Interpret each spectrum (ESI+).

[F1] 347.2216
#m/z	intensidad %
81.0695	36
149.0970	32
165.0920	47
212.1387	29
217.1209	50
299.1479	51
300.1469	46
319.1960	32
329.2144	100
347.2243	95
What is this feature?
Small ions: 81.0695 C6H9+. RT 5.6 min.

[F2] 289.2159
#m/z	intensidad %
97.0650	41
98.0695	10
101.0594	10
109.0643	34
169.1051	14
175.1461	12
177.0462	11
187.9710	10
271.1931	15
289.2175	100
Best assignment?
Small ions: 109.0643 C7H9O+, 101.0594 C5H9O2+, 97.0650 C6H9O+. RT 5.8 min.

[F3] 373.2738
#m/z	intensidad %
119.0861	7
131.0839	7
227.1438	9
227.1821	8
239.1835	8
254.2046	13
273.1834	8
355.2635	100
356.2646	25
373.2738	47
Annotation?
Likely formula C24H36O3 ([M+H]+, ion C24H37O3+). RT 6.0 min.

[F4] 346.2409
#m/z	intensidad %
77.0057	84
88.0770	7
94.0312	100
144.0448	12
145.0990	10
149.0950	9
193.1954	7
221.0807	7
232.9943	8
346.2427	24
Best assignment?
Unknown. RT 6.2 min.

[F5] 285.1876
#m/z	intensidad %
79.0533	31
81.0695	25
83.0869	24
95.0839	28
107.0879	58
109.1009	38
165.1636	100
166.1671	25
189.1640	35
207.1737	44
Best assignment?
Ion formula probably C16H29O2S+. A better scan would help confirm this. Some main peaks are unassigned, so the spectrum may be mixed. RT 6.2 min.

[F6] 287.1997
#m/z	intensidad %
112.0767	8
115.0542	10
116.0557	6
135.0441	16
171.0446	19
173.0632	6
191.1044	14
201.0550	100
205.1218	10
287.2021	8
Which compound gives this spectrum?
Ion formula probably C19H27O2+. A better scan would help confirm this. RT 6.4 min.

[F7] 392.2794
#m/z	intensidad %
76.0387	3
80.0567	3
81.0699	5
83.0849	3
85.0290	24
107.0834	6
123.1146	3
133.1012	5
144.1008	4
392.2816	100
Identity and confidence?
Small ions: 133.1012 C10H13+, 83.0849 C6H11+, 81.0699 C6H9+, 76.0387 C2H6NO2+. RT 6.4 min.

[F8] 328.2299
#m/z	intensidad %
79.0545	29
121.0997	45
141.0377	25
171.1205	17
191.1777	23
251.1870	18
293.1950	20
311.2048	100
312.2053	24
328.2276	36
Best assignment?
Ion formula probably C18H34NO2S+. A better scan would help confirm this. RT 6.4 min.

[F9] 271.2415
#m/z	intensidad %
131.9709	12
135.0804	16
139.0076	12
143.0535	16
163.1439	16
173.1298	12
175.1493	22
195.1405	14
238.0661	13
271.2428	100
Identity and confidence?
Ion formula probably C20H31+. A better scan would help confirm this. Some main peaks are unassigned, so the spectrum may be mixed. RT 6.5 min.

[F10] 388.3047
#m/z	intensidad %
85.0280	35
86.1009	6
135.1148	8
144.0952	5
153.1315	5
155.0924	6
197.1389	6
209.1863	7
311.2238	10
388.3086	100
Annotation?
Small ions: 155.0924 C6H11N4O+, 85.0280 C4H5O2+. RT 6.5 min.

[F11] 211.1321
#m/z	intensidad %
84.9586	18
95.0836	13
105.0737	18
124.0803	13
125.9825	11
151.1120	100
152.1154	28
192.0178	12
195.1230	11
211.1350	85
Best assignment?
No confident match or formula. RT 6.5 min.

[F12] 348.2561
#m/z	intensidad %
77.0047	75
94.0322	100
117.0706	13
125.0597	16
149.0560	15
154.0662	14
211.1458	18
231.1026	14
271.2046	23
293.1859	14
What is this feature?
Ion formula probably C18H38NO3S+. RT 6.6 min.

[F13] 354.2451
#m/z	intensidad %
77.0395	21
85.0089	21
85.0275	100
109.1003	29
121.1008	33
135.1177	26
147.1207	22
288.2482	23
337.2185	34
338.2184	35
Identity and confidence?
Mass differences fit NH3 to 337.2185. Small ions: 121.1008 C9H13+. RT 6.8 min.

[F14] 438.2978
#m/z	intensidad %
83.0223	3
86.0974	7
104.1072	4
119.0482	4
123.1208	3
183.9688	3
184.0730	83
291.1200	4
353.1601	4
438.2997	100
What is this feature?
Candidate ion formulas, none certain: C21H45NO6P+ 0.12. RT 6.9 min.

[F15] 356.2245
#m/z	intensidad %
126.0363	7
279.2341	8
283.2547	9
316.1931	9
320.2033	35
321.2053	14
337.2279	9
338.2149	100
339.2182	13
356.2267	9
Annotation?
Mass differences fit 2 H2O to 320.2033. Candidate ion formulas, none certain: C19H34NO3S+ 0.61. If right, neutral C19H33NO3S, [M+H]+. Assuming C19H34NO3S+: fragments: 338.2149 C19H32NO2S+, 320.2033 C19H30NOS+, 316.1931 C16H30NO3S+, 126.0363 C6H8NS+. RT 7.0 min.

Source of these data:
Source: Homo sapiens
MS platform: maXis 4G
Preparation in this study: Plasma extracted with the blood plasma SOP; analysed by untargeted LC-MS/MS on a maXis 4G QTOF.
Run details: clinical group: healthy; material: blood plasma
Project: Nobel twin study blood plasma
Tags: blood, serum, twins, NAFLD, Cirrhosis
